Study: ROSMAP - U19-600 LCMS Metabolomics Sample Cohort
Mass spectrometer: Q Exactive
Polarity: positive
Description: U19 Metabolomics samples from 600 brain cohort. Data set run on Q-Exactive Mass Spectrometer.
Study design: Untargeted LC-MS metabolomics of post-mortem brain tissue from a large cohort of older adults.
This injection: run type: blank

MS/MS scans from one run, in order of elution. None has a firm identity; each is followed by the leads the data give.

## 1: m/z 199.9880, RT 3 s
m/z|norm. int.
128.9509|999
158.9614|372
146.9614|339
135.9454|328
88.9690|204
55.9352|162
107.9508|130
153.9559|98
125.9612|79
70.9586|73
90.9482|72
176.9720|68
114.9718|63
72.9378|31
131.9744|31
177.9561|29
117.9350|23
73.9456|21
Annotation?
Reads as inorganic or metal-containing ion.

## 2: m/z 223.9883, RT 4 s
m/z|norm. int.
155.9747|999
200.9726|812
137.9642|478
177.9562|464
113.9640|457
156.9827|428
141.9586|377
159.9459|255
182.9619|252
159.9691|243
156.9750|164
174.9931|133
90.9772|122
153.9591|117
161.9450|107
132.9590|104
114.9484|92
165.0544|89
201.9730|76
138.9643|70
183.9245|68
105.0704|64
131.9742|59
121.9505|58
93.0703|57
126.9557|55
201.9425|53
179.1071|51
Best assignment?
Reads as inorganic or metal-containing ion.

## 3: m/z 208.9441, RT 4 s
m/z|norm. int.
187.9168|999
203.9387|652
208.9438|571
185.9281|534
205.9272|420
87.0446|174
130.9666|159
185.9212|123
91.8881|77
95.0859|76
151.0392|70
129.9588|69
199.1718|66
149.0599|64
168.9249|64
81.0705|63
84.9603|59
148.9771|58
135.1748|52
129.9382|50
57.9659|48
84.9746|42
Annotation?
Reads as inorganic or metal-containing ion.
